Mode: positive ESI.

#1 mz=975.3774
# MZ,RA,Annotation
81.0334,132,
84.0446,495,C4H6NO+
96.0445,392,
98.0604,369,
109.0282,102,
126.0550,3860,C6H8NO2+
127.0390,145,
138.0548,9365,C7H8NO2+
144.0658,1398,C6H10NO3+
151.8867,121,
168.0654,4033,C8H10NO3+
186.0760,3643,C8H12NO4+
204.0866,10000,C8H14NO5+
222.0973,1562,C8H16NO6+
271.1828,101,
276.1073,1747,C11H18NO7+
395.4768,116,
479.1871,1630,
497.1972,103,
643.7524,124,
682.2668,295,
792.9915,133,
Call: [M+H]+ of C38H62N4O25; a weak lead is CC(=O)NC1C(O)OC(CO)C(OC2OC(CO)C(OC3OC(CO)C(OC4OC(CO)C(O)C(OC(C)C(=O)O)C4NC(C)=O)C(O)C3NC(C)=O)C(OC(C)C(=O)O)C2NC(C)=O)C1O or something close to it. Class: Organooxygen compounds. Elutes at 1.3 min.
Structure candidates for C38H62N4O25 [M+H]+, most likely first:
  CC(=O)NC1C(O)OC(CO)C(OC2OC(CO)C(OC3OC(CO)C(OC4OC(CO)C(O)C(OC(C)C(=O)O)C4NC(C)=O)C(O)C3NC(C)=O)C(OC(C)C(=O)O)C2NC(C)=O)C1O (0.16)
  opyranose, CC(=O)NC1C(OC2C(CO)OC(OC3C(CO)OC(OC4C(CO)OC(O)C(NC(C)=O)C4OC(C)C(=O)O)C(NC(C)=O)C3O)C(NC(C)=O)C2OC(C)C(=O)O)OC(CO)C(O)C1O (0.16)
  CC(=O)NC1C(O)OC(CO)C(OC2OC(CO)C(OC3OC(CO)C(OC4OC(CO)C(O)C(OC(=O)C(C)O)C4NC(C)=O)C(O)C3NC(C)=O)C(OC(=O)C(C)O)C2NC(C)=O)C1O (0.09)
  not listed (0.59)

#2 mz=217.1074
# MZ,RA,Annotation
55.0544,732,C4H7+
70.0651,263,
73.0283,125,
83.0492,1281,C5H7O+
83.0856,265,
85.0649,289,
87.0444,230,
89.0233,206,
89.0599,1821,C4H9O2+
101.0600,1478,C5H9O2+
111.0443,5986,C6H7O2+
111.0807,141,
113.0599,154,
127.0753,373,
128.1071,258,
129.0546,1720,C6H9O3+ (loss of C4H8O2)
147.0655,206,
155.0702,8848,C8H11O3+ (loss of C2H6O2)
173.0807,9512,C8H13O4+ (loss of C2H4O)
199.0963,1026,C10H15O4+ (loss of H2O)
217.1071,10000,C10H17O5+ precursor
Call: Likely formula C10H16O5 ([M+H]+, ion C10H17O5+). Elutes at 1.3 min.
Structure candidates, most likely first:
  Lactone G (AA-DEG), O=C1CCCCC(=O)OCCOCCO1 as [M+H]+ (0.29)
  bis(2-hydroxyethyl) hexanedioate, O=C(CCCCC(=O)OCCO)OCCO as [M+H-H2O]+ (0.05)
  not listed (0.66)

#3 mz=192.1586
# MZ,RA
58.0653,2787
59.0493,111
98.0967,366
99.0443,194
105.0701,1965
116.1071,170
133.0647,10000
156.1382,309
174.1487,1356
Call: The ion is C9H22NO3+. Elutes at 1.3 min.

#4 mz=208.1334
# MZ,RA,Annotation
58.0654,992,C3H8N+
59.0493,297,
60.0810,692,C3H10N+
70.0652,601,C4H8N+
74.0596,155,
84.9599,3208,
88.0758,328,
96.0807,155,
99.0440,198,
102.9705,582,
105.0699,210,
107.0494,776,C7H7O+
120.9806,140,
121.0649,117,
124.0392,174,
125.9863,755,
132.1020,259,
143.9970,1289,
146.1176,1361,
149.0598,9126,C9H9O2+ (loss of C3H9N)
150.1127,421,
162.0073,160,
184.9692,215,
208.1339,10000,C12H18NO2+ precursor
Call: The ion is C12H18NO2+. A better scan would help confirm this. Elutes at 1.3 min.

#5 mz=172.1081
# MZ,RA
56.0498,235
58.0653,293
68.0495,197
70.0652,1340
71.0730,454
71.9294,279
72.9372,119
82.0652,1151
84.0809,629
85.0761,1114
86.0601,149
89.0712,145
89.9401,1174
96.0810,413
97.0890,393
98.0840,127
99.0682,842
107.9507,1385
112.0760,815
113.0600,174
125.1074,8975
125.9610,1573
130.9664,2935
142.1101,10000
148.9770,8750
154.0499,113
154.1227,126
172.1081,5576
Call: Best ion formula, uncertain: C7H14N3O2+. Elutes at 1.4 min.

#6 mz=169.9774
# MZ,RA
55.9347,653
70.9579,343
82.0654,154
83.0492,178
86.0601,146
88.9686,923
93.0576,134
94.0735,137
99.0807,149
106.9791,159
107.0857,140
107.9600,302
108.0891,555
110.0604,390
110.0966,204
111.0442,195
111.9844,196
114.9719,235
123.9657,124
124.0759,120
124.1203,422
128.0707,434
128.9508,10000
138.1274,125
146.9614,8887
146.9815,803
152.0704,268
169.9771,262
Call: Likely inorganic or metal-containing ion. Elutes at 1.4 min.

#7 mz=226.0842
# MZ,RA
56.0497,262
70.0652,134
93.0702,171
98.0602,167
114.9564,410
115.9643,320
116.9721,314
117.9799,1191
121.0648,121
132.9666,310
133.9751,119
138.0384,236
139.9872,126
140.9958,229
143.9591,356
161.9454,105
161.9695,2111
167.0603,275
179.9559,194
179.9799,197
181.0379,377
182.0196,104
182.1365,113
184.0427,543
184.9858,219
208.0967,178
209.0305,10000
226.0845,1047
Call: Best ion formula, uncertain: C9H17KNO3+. Another ion of the same compound would help confirm this. Some main peaks are unassigned, so the spectrum may be mixed. Elutes at 1.4 min.

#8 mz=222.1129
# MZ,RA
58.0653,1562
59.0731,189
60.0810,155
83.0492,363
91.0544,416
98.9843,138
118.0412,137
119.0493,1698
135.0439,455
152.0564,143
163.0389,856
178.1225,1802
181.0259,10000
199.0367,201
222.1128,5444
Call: The ion is C12H16NO3+. Elutes at 1.4 min.

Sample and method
Organism listed for the study: Cyanobacteria
MS platform: Q Exactive
Study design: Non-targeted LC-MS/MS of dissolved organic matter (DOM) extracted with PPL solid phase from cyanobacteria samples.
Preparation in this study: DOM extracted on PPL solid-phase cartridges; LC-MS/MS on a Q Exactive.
Extract: PPL solid phase extraction
Material: dissolved organic matter PPL extract
Dataset: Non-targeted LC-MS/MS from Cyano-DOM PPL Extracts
